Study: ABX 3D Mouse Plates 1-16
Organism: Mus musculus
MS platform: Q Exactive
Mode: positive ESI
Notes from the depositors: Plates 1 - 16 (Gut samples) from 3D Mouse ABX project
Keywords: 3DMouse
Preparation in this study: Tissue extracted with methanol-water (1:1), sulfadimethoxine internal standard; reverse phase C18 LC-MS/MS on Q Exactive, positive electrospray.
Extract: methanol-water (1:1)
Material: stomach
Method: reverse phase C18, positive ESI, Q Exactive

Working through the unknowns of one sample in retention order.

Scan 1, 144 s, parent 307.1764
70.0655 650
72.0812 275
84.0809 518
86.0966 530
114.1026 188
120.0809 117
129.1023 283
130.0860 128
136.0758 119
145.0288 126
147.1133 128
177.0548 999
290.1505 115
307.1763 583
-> Likely Feruloyl agmatine, COc1cc(C=CC(=O)NCCCCNC(=N)N)ccc1O or a close isomer (C15H22N4O3, [M+H]+).
Peak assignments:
307.1763 C15H23N4O3+ (precursor)
290.1505 C15H20N3O3+ (loss of NH3)
177.0548 C10H9O3+
147.1133 C6H15N2O2+
145.0288 C9H5O2+
136.0758 C8H10NO+
130.0860 C6H12NO2+
129.1023 C6H13N2O+
120.0809 C8H10N+
114.1026 C5H12N3+
86.0966 C5H12N+
84.0809 C5H10N+
72.0812 C4H10N+
70.0655 C4H8N+
Ranked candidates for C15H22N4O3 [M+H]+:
Feruloyl agmatine, COc1cc(C=CC(=O)NCCCCNC(=N)N)ccc1O 27%
not listed 73%

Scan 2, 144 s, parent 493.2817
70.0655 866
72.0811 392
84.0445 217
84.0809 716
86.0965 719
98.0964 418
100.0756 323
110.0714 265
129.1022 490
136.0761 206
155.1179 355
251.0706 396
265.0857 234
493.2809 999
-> Best ion formula, uncertain: C28H37N4O4+.
Peak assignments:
493.2809 C28H37N4O4+ (precursor)
265.0857 C17H13O3+
251.0706 C16H11O3+
155.1179 C8H15N2O+
136.0761 C8H10NO+
129.1022 C6H13N2O+
110.0714 C5H8N3+
100.0756 C5H10NO+
98.0964 C6H12N+
86.0965 C5H12N+
84.0809 C5H10N+
84.0445 C4H6NO+
72.0811 C4H10N+
70.0655 C4H8N+
Ranked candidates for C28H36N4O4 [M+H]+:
O=C1C2c3cc(ccc3OC2c2ccc(O)cc2)C2CC(O)=NCCCN1CCCCNCCCN2 21%
not listed 79%

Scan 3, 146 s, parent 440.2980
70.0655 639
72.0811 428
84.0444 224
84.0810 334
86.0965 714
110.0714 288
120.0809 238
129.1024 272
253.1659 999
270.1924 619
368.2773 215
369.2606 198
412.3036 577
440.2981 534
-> Best ion formula, uncertain: C20H38N7O4+. Another ion of the same compound would help confirm this.
Peak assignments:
440.2981 C20H38N7O4+ (precursor)
412.3036 C19H38N7O3+ (loss of CO)
369.2606 C17H33N6O3+ (loss of C3H5NO)
368.2773 C17H34N7O2+ (loss of C3H4O2)
270.1924 C12H24N5O2+
253.1659 C12H21N4O2+
129.1024 C6H13N2O+
120.0809 C8H10N+
110.0714 C5H8N3+
86.0965 C5H12N+
84.0810 C5H10N+
84.0444 C4H6NO+
72.0811 C4H10N+
70.0655 C4H8N+

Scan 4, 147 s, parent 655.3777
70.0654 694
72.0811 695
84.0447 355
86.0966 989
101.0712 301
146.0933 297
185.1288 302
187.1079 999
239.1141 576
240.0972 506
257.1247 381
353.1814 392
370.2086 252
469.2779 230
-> Best ion formula, uncertain: C29H51N8O9+.
Peak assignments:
469.2779 C21H37N6O6+
257.1247 C10H17N4O4+
240.0972 C10H14N3O4+
239.1141 C10H15N4O3+
187.1079 C8H15N2O3+
185.1288 C9H17N2O2+
146.0933 C5H12N3O2+
101.0712 C4H9N2O+
86.0966 C5H12N+
84.0447 C4H6NO+
72.0811 C4H10N+
70.0654 C4H8N+

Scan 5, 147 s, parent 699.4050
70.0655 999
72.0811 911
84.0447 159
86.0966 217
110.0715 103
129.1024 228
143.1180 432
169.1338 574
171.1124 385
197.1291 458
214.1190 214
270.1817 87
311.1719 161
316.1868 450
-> Small ions: 169.1338 C9H17N2O+, 143.1180 C7H15N2O+, 129.1024 C6H13N2O+, 110.0715 C5H8N3+, 86.0966 C5H12N+, 84.0447 C4H6NO+, 72.0811 C4H10N+, 70.0655 C4H8N+. Often a marker: 86.0966 (leucine or isoleucine immonium), 84.0447 (glutamate or glutamine fragment), 70.0655 (proline immonium); isomers are possible.

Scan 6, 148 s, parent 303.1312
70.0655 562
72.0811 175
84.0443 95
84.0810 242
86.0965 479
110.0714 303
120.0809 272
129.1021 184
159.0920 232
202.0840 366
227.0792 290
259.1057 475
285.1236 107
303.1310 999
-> Likely formula C14H20N2O4 ([M+Na]+, ion C14H20N2NaO4+).
Peak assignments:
303.1310 C14H20N2NaO4+ (precursor)
259.1057 C12H16N2NaO3+ (loss of C2H4O)
227.0792 C11H12N2NaO2+ (loss of C3H8O2)
202.0840 C10H13NNaO2+
159.0920 C10H11N2+
129.1021 C6H13N2O+
120.0809 C8H10N+
86.0965 C5H12N+
84.0810 C5H10N+
84.0443 C4H6NO+
72.0811 C4H10N+
70.0655 C4H8N+
Ranked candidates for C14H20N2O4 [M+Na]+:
COC(=O)C(Cc1ccccc1)NC(=O)C(N)C(C)O (in silico) 17%
not listed 83%

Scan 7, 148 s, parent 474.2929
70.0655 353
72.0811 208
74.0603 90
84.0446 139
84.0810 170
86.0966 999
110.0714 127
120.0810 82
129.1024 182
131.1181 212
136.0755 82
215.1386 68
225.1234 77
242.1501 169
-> Likely formula C21H39N5O7 ([M+H]+, ion C21H40N5O7+).
Peak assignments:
242.1501 C11H20N3O3+
225.1234 C11H17N2O3+
215.1386 C10H19N2O3+
136.0755 C8H10NO+
131.1181 C6H15N2O+
129.1024 C6H13N2O+
120.0810 C8H10N+
110.0714 C5H8N3+
86.0966 C5H12N+
84.0810 C5H10N+
84.0446 C4H6NO+
74.0603 C3H8NO+
72.0811 C4H10N+
70.0655 C4H8N+
Ranked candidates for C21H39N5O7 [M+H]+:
CC(C)CC(N)C(=O)NC(CC(=O)O)C(=O)NC(CCCCN)C(=O)NC(C(=O)O)C(C)C (in silico) 5%
CC(C)CC(N)C(=O)NC(CC(=O)O)C(=O)NC(C(=O)NC(CCCCN)C(=O)O)C(C)C (in silico) 5%
not listed 90%

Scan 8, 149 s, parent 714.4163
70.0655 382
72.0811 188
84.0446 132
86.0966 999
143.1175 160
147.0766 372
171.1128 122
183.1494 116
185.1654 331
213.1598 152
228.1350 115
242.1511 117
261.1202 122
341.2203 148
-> Best ion formula, uncertain: C31H56N9O10+.
Peak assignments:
341.2203 C17H25N8+
242.1511 C11H20N3O3+
228.1350 C10H18N3O3+
213.1598 C11H21N2O2+
185.1654 C10H21N2O+
183.1494 C10H19N2O+
171.1128 C8H15N2O2+
147.0766 C5H11N2O3+
143.1175 C7H15N2O+
86.0966 C5H12N+
84.0446 C4H6NO+
72.0811 C4H10N+
70.0655 C4H8N+

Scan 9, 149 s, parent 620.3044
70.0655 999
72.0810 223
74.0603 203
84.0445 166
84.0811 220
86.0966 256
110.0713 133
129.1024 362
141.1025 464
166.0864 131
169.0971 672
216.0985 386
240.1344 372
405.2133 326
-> Likely formula C28H41N7O9 ([M+H]+, ion C28H42N7O9+).
Peak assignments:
240.1344 C11H18N3O3+
169.0971 C8H13N2O2+
166.0864 C9H12NO2+
141.1025 C7H13N2O+
129.1024 C6H13N2O+
110.0713 C5H8N3+
86.0966 C5H12N+
84.0811 C5H10N+
84.0445 C4H6NO+
74.0603 C3H8NO+
72.0810 C4H10N+
70.0655 C4H8N+

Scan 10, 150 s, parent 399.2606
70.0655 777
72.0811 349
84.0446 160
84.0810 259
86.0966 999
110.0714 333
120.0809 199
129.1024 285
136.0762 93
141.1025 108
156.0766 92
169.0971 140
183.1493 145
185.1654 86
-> [M+H]+ of C19H34N4O5; a weak lead is CCC(C)C(NC(=O)C1CCCN1C(=O)C(NC(=O)C(C)N)C(C)C)C(=O)O or something close to it.
Peak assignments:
185.1654 C10H21N2O+
183.1493 C10H19N2O+
169.0971 C8H13N2O2+
156.0766 C6H10N3O2+
141.1025 C7H13N2O+
136.0762 C8H10NO+
129.1024 C6H13N2O+
120.0809 C8H10N+
110.0714 C5H8N3+
86.0966 C5H12N+
84.0810 C5H10N+
84.0446 C4H6NO+
72.0811 C4H10N+
70.0655 C4H8N+
Ranked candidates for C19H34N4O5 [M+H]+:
CCC(C)C(NC(=O)C1CCCN1C(=O)C(NC(=O)C(C)N)C(C)C)C(=O)O 12%
CCC(C)C(NC(=O)C1CCCN1C(=O)C(C)NC(=O)C(N)C(C)C)C(=O)O (in silico) 4%
not listed 84%

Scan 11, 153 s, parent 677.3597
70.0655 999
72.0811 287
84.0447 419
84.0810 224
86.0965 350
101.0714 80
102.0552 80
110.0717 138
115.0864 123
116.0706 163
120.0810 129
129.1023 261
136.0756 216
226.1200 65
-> Likely formula C29H50N8O9 ([M+Na]+, ion C29H50N8NaO9+). Another ion of the same compound would help confirm this.
Peak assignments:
226.1200 C13H17NNaO+
136.0756 C8H10NO+
129.1023 C6H13N2O+
120.0810 C8H10N+
116.0706 C5H10NO2+
115.0864 C5H11N2O+
110.0717 C5H8N3+
102.0552 C4H8NO2+
101.0714 C4H9N2O+
86.0965 C5H12N+
84.0810 C5H10N+
84.0447 C4H6NO+
72.0811 C4H10N+
70.0655 C4H8N+

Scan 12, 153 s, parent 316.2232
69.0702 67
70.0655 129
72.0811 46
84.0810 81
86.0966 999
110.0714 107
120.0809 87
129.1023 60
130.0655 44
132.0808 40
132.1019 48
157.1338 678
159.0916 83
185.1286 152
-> [M+H]+ of C15H29N3O4; a weak lead is Ala-Leu-Ile, CCC(C)C(NC(=O)C(CC(C)C)NC(=O)C(C)N)C(=O)O or something close to it.
Peak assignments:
185.1286 C9H17N2O2+
159.0916 C10H11N2+
157.1338 C8H17N2O+
132.1019 C6H14NO2+
132.0808 C9H10N+
130.0655 C9H8N+
129.1023 C6H13N2O+
120.0809 C8H10N+
110.0714 C5H8N3+
86.0966 C5H12N+
84.0810 C5H10N+
72.0811 C4H10N+
70.0655 C4H8N+
69.0702 C5H9+

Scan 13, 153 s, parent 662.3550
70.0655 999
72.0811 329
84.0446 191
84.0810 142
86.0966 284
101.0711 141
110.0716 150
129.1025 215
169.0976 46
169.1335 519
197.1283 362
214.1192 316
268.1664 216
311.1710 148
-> Small ions: 169.1335 C9H17N2O+, 129.1025 C6H13N2O+, 110.0716 C5H8N3+, 101.0711 C4H9N2O+, 86.0966 C5H12N+, 84.0810 C5H10N+, 84.0446 C4H6NO+, 72.0811 C4H10N+, 70.0655 C4H8N+. Often a marker: 86.0966 (leucine or isoleucine immonium), 84.0446 (glutamate or glutamine fragment), 70.0655 (proline immonium); isomers are possible.

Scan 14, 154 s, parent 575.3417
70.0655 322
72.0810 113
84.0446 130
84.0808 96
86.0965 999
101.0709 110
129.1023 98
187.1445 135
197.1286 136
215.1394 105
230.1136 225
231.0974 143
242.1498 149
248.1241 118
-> Likely formula C25H46N6O9 ([M+H]+, ion C25H47N6O9+).
Peak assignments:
248.1241 C9H18N3O5+
242.1498 C11H20N3O3+
231.0974 C9H15N2O5+
230.1136 C9H16N3O4+
215.1394 C10H19N2O3+
197.1286 C10H17N2O2+
187.1445 C9H19N2O2+
129.1023 C6H13N2O+
101.0709 C4H9N2O+
86.0965 C5H12N+
84.0808 C5H10N+
84.0446 C4H6NO+
72.0810 C4H10N+
70.0655 C4H8N+
Ranked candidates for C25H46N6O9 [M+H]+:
CCC(C)C(N)C(=O)NC(C(=O)NC(CC(C)C)C(=O)NC(C(=O)NC(CCC(N)=O)C(=O)O)C(C)O)C(C)O 5%
CC(C)CC(N)C(=O)NC(C(=O)NC(CC(C)C)C(=O)NC(CCC(N)=O)C(=O)NC(C(=O)O)C(C)O)C(C)O (in silico) 5%
not listed 90%

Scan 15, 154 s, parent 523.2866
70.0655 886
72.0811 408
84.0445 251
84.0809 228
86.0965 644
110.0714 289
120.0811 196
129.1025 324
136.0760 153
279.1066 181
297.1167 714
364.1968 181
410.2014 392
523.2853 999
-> Ranked ion formulas (unconfirmed): C24H39N6O7+ (score 0.11, explains 94%). Small ions: 136.0760 C8H10NO+, 129.1025 C6H13N2O+, 120.0811 C8H10N+, 110.0714 C5H8N3+, 86.0965 C5H12N+, 84.0809 C5H10N+, 84.0445 C4H6NO+, 72.0811 C4H10N+, 70.0655 C4H8N+. Often a marker: 136.0760 (tyrosine immonium), 120.0811 (phenylalanine immonium), 110.0714 (histidine immonium); isomers are possible.

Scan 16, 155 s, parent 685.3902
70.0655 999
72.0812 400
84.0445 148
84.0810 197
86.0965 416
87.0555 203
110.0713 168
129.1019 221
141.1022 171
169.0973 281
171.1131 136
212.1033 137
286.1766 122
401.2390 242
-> Small ions: 171.1131 C8H15N2O2+, 169.0973 C8H13N2O2+, 141.1022 C7H13N2O+, 110.0713 C5H8N3+, 87.0555 C3H7N2O+, 86.0965 C5H12N+, 84.0810 C5H10N+, 84.0445 C4H6NO+, 72.0812 C4H10N+, 70.0655 C4H8N+. Often a marker: 110.0713 (histidine immonium), 86.0965 (leucine or isoleucine immonium), 84.0810 (lysine or pipecolate immonium); isomers are possible.

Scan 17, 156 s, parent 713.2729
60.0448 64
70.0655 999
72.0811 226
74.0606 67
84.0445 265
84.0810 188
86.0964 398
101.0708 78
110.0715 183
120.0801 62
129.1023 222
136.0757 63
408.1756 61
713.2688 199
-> Best ion formula, uncertain: C31H42N6NaO12+. Another ion of the same compound would help confirm this.
Peak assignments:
713.2688 C31H42N6NaO12+ (precursor)
136.0757 C8H10NO+
129.1023 C6H13N2O+
120.0801 C8H10N+
110.0715 C5H8N3+
101.0708 C4H9N2O+
86.0964 C5H12N+
84.0810 C5H10N+
84.0445 C4H6NO+
74.0606 C3H8NO+
72.0811 C4H10N+
70.0655 C4H8N+
60.0448 C2H6NO+

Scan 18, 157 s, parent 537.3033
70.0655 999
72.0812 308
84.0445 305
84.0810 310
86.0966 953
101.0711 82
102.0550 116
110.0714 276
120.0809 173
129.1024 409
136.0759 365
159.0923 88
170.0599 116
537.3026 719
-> Best ion formula, uncertain: C25H41N6O7+. Another ion of the same compound would help confirm this.
Peak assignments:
537.3026 C25H41N6O7+ (precursor)
170.0599 C11H8NO+
159.0923 C10H11N2+
136.0759 C8H10NO+
129.1024 C6H13N2O+
120.0809 C8H10N+
110.0714 C5H8N3+
102.0550 C4H8NO2+
101.0711 C4H9N2O+
86.0966 C5H12N+
84.0810 C5H10N+
84.0445 C4H6NO+
72.0812 C4H10N+
70.0655 C4H8N+

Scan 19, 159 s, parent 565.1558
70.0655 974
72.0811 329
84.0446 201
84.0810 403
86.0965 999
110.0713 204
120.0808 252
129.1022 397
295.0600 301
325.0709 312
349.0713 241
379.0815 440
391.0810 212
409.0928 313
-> Small ions: 129.1022 C6H13N2O+, 120.0808 C8H10N+, 110.0713 C5H8N3+, 86.0965 C5H12N+, 84.0810 C5H10N+, 84.0446 C4H6NO+, 72.0811 C4H10N+, 70.0655 C4H8N+. Often a marker: 120.0808 (phenylalanine immonium), 110.0713 (histidine immonium), 86.0965 (leucine or isoleucine immonium); isomers are possible.

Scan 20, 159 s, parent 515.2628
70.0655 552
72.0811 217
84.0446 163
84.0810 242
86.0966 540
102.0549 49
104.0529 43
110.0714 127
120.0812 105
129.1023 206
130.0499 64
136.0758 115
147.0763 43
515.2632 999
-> Small ions: 147.0763 C5H11N2O3+, 136.0758 C8H10NO+, 130.0499 C5H8NO3+, 129.1023 C6H13N2O+, 120.0812 C8H10N+, 110.0714 C5H8N3+, 102.0549 C4H8NO2+, 86.0966 C5H12N+, 84.0810 C5H10N+, 84.0446 C4H6NO+, 72.0811 C4H10N+, 70.0655 C4H8N+. Often a marker: 136.0758 (tyrosine immonium), 120.0812 (phenylalanine immonium), 110.0714 (histidine immonium); isomers are possible.

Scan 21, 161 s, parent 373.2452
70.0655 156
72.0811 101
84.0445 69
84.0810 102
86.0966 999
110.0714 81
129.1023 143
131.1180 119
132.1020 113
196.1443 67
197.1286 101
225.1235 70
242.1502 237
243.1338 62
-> [M+H]+ of C17H32N4O5; a weak lead is Gln-Leu-Ile, CCC(C)C(NC(=O)C(CC(C)C)NC(=O)C(N)CCC(N)=O)C(=O)O or something close to it. Class: Carboxylic acids and derivatives.
Peak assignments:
243.1338 C11H19N2O4+
242.1502 C11H20N3O3+
225.1235 C11H17N2O3+
197.1286 C10H17N2O2+
196.1443 C10H18N3O+
132.1020 C6H14NO2+
131.1180 C6H15N2O+
129.1023 C6H13N2O+
110.0714 C5H8N3+
86.0966 C5H12N+
84.0810 C5H10N+
84.0445 C4H6NO+
72.0811 C4H10N+
70.0655 C4H8N+

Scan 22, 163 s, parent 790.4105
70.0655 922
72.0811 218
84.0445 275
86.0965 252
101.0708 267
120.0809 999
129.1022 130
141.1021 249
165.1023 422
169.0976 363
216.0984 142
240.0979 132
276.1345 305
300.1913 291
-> Best ion formula, uncertain: C36H56N9O11+.
Peak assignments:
300.1913 C14H26N3O4+
276.1345 C14H18N3O3+
240.0979 C10H14N3O4+
216.0984 C8H14N3O4+
169.0976 C8H13N2O2+
165.1023 C9H13N2O+
141.1021 C7H13N2O+
129.1022 C6H13N2O+
120.0809 C8H10N+
101.0708 C4H9N2O+
86.0965 C5H12N+
84.0445 C4H6NO+
72.0811 C4H10N+
70.0655 C4H8N+
Ranked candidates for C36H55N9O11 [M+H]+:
CC(C)CC(NC(=O)C(C)NC(=O)C1CCCN1C(=O)C(CO)NC(=O)C(CCC(N)=O)NC(=O)C(CCC(N)=O)NC(=O)C(N)Cc1ccccc1)C(=O)O (in silico) 11%
not listed 89%

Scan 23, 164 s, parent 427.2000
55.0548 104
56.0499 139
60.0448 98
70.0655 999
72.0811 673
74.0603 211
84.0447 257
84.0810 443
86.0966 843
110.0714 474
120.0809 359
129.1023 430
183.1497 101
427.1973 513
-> Ranked ion formulas (unconfirmed): C19H31N4O5S+ (score 0.10, explains 100%). Small ions: 129.1023 C6H13N2O+, 120.0809 C8H10N+, 110.0714 C5H8N3+, 86.0966 C5H12N+, 84.0810 C5H10N+, 84.0447 C4H6NO+, 74.0603 C3H8NO+, 72.0811 C4H10N+, 70.0655 C4H8N+, 60.0448 C2H6NO+, 56.0499 C3H6N+, 55.0548 C4H7+. Often a marker: 120.0809 (phenylalanine immonium), 110.0714 (histidine immonium), 86.0966 (leucine or isoleucine immonium); isomers are possible.

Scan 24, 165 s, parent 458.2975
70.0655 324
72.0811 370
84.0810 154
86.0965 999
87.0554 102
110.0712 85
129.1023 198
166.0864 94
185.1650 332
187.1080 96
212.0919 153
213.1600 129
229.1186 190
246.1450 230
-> Likely formula C21H39N5O6 ([M+H]+, ion C21H40N5O6+). Class: Polypeptides.
Peak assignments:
246.1450 C10H20N3O4+
229.1186 C10H17N2O4+
213.1600 C11H21N2O2+
212.0919 C10H14NO4+
187.1080 C8H15N2O3+
185.1650 C10H21N2O+
166.0864 C9H12NO2+
129.1023 C6H13N2O+
110.0712 C5H8N3+
87.0554 C3H7N2O+
86.0965 C5H12N+
84.0810 C5H10N+
72.0811 C4H10N+
70.0655 C4H8N+

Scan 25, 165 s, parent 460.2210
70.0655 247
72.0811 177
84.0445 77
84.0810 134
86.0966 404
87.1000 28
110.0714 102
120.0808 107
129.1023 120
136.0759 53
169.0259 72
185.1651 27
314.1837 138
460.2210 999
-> Likely formula C25H31N3O4 ([M+Na]+, ion C25H31N3NaO4+).
Peak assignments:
460.2210 C25H31N3NaO4+ (precursor)
314.1837 C16H25N3NaO2+
185.1651 C10H21N2O+
169.0259 C9H6NaO2+
136.0759 C8H10NO+
129.1023 C6H13N2O+
120.0808 C8H10N+
110.0714 C5H8N3+
86.0966 C5H12N+
84.0810 C5H10N+
84.0445 C4H6NO+
72.0811 C4H10N+
70.0655 C4H8N+
Ranked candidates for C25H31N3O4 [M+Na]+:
Dicoumaroyl Spermidine, O=C(C=Cc1ccc(O)cc1)NCCCCNCCCNC(=O)C=Cc1ccc(O)cc1 14%
O=C1CC(c2ccc(O)cc2)NCCCN(C(=O)C=Cc2ccc(O)cc2)CCCCN1 13%
Lunarine, O=C1CCC23C=CC(=O)NCCCCNCCCNC(=O)C=Cc4ccc(c2c4)OC3C1 8%
not listed 65%

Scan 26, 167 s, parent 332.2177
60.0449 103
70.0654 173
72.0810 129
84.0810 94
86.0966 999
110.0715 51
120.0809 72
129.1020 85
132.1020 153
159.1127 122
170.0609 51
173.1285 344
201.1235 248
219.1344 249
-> [M+H]+ of C15H29N3O5; a weak lead is Leu-Ser-Ile, CCC(C)C(NC(=O)C(CO)NC(=O)C(N)CC(C)C)C(=O)O or something close to it.
Peak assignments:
219.1344 C9H19N2O4+
201.1235 C9H17N2O3+
173.1285 C8H17N2O2+
170.0609 C11H8NO+
159.1127 C7H15N2O2+
132.1020 C6H14NO2+
129.1020 C6H13N2O+
120.0809 C8H10N+
110.0715 C5H8N3+
86.0966 C5H12N+
84.0810 C5H10N+
72.0810 C4H10N+
70.0654 C4H8N+
60.0449 C2H6NO+
Ranked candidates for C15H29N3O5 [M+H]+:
Ile-Ser-Ile, CCC(C)C(N)C(=O)NC(CO)C(=O)NC(C(=O)O)C(C)CC 11%
Leu-Ser-Leu, CC(C)CC(N)C(=O)NC(CO)C(=O)NC(CC(C)C)C(=O)O 6%
Ile-Ser-Leu, CCC(C)C(N)C(=O)NC(CO)C(=O)NC(CC(C)C)C(=O)O 4%
Leu-Ser-Ile, CCC(C)C(NC(=O)C(CO)NC(=O)C(N)CC(C)C)C(=O)O 4%
not listed 75%

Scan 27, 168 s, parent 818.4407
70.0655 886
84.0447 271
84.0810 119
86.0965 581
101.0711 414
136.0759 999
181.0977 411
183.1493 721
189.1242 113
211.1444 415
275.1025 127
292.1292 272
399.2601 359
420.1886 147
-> Best ion formula, uncertain: C38H60N9O11+.
Peak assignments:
292.1292 C14H18N3O4+
275.1025 C14H15N2O4+
211.1444 C11H19N2O2+
189.1242 C8H17N2O3+
183.1493 C10H19N2O+
181.0977 C9H13N2O2+
136.0759 C8H10NO+
101.0711 C4H9N2O+
86.0965 C5H12N+
84.0810 C5H10N+
84.0447 C4H6NO+
70.0655 C4H8N+

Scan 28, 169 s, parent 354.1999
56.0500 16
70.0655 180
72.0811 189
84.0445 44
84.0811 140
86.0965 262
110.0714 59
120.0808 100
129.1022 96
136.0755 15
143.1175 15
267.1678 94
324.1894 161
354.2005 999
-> Best ion formula, uncertain: C15H29N3NaO5+.
Peak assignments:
354.2005 C15H29N3NaO5+ (precursor)
324.1894 C14H27N3NaO4+ (loss of CH2O)
267.1678 C12H24N2NaO3+ (loss of C3H5NO2)
143.1175 C7H15N2O+
136.0755 C8H10NO+
129.1022 C6H13N2O+
120.0808 C8H10N+
110.0714 C5H8N3+
86.0965 C5H12N+
84.0811 C5H10N+
84.0445 C4H6NO+
72.0811 C4H10N+
70.0655 C4H8N+
56.0500 C3H6N+

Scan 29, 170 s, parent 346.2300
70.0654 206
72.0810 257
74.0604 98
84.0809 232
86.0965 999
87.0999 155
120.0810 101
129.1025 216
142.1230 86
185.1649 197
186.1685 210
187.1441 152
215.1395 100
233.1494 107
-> Small ions: 142.1230 C8H16NO+, 129.1025 C6H13N2O+, 120.0810 C8H10N+, 86.0965 C5H12N+, 84.0809 C5H10N+, 74.0604 C3H8NO+, 72.0810 C4H10N+, 70.0654 C4H8N+. Often a marker: 86.0965 (leucine or isoleucine immonium), 84.0809 (lysine or pipecolate immonium), 70.0654 (proline immonium); isomers are possible.
